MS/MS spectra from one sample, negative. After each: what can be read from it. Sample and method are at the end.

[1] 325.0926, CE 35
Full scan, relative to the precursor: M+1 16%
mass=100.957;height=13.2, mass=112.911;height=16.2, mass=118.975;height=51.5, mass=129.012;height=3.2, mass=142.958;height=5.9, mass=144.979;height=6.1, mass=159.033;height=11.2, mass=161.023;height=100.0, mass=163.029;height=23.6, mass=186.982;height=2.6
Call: Ion formula probably C15H17O8-. Some main peaks are unassigned, so the spectrum may be mixed. RT 37.4 min.

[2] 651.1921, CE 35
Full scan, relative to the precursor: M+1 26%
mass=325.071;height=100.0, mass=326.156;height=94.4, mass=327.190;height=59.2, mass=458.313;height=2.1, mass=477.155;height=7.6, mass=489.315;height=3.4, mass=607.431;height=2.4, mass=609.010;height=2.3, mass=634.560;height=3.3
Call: Ion formula probably C30H35O16-. A better scan would help confirm this. RT 35.9 min.

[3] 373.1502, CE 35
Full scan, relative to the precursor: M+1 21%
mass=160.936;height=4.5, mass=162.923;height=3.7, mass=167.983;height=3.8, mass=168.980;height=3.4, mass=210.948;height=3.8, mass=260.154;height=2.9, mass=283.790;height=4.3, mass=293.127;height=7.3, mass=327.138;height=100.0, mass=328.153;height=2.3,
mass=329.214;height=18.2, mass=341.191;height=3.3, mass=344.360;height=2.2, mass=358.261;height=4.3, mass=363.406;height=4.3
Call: Ion formula probably C17H25O9-. Some main peaks are unassigned, so the spectrum may be mixed. RT 36.4 min.

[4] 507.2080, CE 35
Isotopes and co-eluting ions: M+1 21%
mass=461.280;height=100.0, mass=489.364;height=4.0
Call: Ion formula probably C22H35O13-. Some main peaks are unassigned, so the spectrum may be mixed. RT 36.4 min.

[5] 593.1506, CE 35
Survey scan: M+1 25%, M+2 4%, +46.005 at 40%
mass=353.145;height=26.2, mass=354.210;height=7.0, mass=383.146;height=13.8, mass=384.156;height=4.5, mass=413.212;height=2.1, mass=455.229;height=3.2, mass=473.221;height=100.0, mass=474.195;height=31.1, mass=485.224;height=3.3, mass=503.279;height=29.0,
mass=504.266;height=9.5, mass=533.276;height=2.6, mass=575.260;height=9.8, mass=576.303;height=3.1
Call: Ion formula probably C27H29O15-. Some main peaks are unassigned, so the spectrum may be mixed. RT 36.7 min.

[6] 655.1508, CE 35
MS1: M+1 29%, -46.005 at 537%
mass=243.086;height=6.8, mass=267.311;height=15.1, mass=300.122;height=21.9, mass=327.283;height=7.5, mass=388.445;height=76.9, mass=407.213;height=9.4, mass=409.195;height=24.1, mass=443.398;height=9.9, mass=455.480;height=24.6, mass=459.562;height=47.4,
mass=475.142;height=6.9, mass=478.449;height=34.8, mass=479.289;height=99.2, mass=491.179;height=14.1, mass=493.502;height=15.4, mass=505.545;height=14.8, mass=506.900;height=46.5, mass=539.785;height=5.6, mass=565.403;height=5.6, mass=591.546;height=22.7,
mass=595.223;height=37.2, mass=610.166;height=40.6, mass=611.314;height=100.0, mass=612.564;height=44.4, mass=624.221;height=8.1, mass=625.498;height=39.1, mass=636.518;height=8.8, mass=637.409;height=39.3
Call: Ion formula probably C28H31O18-. Some main peaks are unassigned, so the spectrum may be mixed. RT 36.2 min.

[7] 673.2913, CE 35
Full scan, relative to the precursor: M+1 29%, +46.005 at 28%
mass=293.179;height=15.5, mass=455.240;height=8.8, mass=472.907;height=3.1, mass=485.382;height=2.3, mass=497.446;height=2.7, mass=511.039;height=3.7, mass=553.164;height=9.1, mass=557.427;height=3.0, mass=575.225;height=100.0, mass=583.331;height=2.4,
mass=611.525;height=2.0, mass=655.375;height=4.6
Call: Formula candidates: C41H41N2O7- 0.37. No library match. RT 35.4 min.

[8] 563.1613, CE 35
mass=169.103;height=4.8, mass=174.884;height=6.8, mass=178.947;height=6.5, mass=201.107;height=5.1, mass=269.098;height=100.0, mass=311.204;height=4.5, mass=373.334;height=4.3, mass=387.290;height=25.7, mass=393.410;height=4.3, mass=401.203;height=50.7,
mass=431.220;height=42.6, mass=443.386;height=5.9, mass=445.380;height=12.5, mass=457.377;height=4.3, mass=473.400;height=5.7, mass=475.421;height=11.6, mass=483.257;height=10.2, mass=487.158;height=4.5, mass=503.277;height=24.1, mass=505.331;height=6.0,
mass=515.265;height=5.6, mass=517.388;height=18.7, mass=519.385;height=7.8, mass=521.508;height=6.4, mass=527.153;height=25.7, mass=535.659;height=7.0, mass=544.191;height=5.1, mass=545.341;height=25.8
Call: Ion formula probably C23H31O16-. Some main peaks are unassigned, so the spectrum may be mixed. The spectrum may be mixed. RT 36.5 min.

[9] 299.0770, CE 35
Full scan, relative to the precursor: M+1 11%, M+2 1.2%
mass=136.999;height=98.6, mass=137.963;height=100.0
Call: Ion formula probably C13H15O8-. A better scan would help confirm this. Some main peaks are unassigned, so the spectrum may be mixed. RT 34.6 min.

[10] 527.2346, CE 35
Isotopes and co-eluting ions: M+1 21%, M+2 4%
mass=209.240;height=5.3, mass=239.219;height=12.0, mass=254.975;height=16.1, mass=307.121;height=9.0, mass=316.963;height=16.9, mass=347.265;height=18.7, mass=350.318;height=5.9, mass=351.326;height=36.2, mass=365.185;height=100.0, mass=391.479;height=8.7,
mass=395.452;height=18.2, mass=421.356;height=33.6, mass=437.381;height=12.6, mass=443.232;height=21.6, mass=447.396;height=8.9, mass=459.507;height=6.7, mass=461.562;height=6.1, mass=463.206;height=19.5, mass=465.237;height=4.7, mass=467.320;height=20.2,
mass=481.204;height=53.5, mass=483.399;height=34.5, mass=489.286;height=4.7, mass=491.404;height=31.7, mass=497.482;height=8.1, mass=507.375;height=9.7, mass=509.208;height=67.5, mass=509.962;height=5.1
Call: Ion formula probably C22H39O14-. Some main peaks are unassigned, so the spectrum may be mixed. RT 35.4 min.

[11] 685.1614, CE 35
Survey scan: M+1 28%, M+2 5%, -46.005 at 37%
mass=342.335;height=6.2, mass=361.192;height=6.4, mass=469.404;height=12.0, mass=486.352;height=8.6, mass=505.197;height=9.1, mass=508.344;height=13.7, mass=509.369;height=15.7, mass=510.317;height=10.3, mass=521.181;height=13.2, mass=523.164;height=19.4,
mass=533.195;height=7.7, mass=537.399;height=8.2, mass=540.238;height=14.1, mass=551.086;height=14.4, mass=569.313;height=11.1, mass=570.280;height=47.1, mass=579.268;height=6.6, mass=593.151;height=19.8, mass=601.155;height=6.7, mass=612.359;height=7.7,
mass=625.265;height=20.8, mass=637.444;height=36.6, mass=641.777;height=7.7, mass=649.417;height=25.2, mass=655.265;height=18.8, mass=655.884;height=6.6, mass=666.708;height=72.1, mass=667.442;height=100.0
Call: Ion formula probably C29H33O19-. Some main peaks are unassigned, so the spectrum may be mixed. RT 36.4 min.

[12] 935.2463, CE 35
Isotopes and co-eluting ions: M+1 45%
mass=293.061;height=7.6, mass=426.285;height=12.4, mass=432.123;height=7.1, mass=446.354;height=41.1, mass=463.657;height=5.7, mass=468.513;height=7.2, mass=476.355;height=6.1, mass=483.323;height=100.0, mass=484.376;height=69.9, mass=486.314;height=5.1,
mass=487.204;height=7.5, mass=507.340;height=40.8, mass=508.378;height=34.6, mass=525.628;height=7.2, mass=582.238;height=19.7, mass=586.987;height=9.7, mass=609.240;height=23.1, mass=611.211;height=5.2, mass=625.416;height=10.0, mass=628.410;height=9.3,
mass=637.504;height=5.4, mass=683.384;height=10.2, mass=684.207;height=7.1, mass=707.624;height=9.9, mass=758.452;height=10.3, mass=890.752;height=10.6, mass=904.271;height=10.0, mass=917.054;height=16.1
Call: Ion formula probably C42H47O24-. A better scan would help confirm this. RT 36.1 min.

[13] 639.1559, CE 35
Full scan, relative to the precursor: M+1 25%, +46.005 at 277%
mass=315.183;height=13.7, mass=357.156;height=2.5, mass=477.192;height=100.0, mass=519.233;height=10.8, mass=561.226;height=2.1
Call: Ion formula probably C28H31O17-. Another ion of the same compound would help confirm this. Some main peaks are unassigned, so the spectrum may be mixed. RT 36.5 min.

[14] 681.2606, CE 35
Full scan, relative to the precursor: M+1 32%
mass=293.233;height=100.0 "C15H33O5-", mass=306.330;height=4.0, mass=324.956;height=4.9, mass=354.880;height=3.5, mass=447.310;height=7.3, mass=475.144;height=2.5, mass=486.112;height=2.2, mass=489.152;height=5.4, mass=497.270;height=2.1, mass=501.454;height=6.9,
mass=519.184;height=4.3, mass=561.537;height=4.6, mass=566.391;height=2.6, mass=577.105;height=2.4, mass=585.107;height=2.2, mass=595.622;height=4.0, mass=597.495;height=3.2, mass=599.675;height=2.9, mass=601.396;height=2.7, mass=608.904;height=7.4,
mass=609.541;height=34.6, mass=621.287;height=2.5, mass=637.206;height=27.8, mass=638.412;height=3.4, mass=639.112;height=2.2, mass=659.583;height=2.3, mass=662.762;height=4.0, mass=663.500;height=8.8
Call: Ion formula probably C29H45O18-. RT 35.3 min.

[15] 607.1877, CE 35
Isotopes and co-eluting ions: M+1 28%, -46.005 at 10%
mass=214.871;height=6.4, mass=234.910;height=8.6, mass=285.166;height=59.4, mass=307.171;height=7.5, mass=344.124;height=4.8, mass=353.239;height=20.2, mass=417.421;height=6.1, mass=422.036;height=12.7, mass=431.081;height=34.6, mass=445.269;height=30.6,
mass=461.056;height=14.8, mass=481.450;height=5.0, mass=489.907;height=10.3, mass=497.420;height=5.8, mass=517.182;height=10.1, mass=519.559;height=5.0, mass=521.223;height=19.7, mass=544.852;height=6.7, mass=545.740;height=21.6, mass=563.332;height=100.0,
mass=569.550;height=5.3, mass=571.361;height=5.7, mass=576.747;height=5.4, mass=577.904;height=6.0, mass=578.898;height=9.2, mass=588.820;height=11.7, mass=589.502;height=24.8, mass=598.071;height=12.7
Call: Ion formula probably C25H35O17-. Some main peaks are unassigned, so the spectrum may be mixed. RT 34.5 min.

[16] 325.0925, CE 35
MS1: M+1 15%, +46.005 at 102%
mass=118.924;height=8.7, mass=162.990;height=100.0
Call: Ion formula probably C15H17O8-. A better scan would help confirm this. Some main peaks are unassigned, so the spectrum may be mixed. RT 35.7 min.

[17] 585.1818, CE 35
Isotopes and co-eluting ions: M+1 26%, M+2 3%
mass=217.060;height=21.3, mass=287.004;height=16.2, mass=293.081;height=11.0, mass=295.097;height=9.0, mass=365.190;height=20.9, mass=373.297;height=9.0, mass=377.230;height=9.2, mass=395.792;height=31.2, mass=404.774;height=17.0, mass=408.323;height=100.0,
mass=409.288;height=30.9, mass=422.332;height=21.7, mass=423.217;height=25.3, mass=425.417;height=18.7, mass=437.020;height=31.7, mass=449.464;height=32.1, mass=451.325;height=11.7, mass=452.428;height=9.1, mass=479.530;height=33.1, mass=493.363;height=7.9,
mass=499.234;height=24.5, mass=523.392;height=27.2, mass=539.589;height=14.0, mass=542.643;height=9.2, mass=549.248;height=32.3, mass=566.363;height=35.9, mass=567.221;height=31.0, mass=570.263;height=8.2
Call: Ion formula probably C26H33O15-. Some main peaks are unassigned, so the spectrum may be mixed. RT 34.6 min.

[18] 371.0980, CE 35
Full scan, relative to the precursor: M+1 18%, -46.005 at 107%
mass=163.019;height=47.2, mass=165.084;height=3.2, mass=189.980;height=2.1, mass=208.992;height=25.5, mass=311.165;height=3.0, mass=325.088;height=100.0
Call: Ion formula probably C16H19O10-. Another ion of the same compound would help confirm this. RT 35.8 min.

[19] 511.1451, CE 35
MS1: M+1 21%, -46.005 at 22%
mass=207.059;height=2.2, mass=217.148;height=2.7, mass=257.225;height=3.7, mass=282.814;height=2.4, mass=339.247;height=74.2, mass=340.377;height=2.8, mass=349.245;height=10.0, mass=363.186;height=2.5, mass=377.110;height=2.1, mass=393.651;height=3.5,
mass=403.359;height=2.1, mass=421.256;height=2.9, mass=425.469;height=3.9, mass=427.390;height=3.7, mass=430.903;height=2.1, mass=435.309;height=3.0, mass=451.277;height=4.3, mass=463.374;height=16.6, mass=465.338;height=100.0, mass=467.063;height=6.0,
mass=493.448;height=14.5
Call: Ion formula probably C23H27O13-. Some main peaks are unassigned, so the spectrum may be mixed. RT 35.0 min.

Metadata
Listed for the study as a whole: Petroselinum crispum, blank sample
Acquired on: LTQ-FT (Thermo Fisher Scientific)
Sample: tissue: shoot; organism: Petroselinum crispum; treatment: cultivation shelf grown; cultivar: Paramount
Study: LC-MS analysis of parsley
Accession: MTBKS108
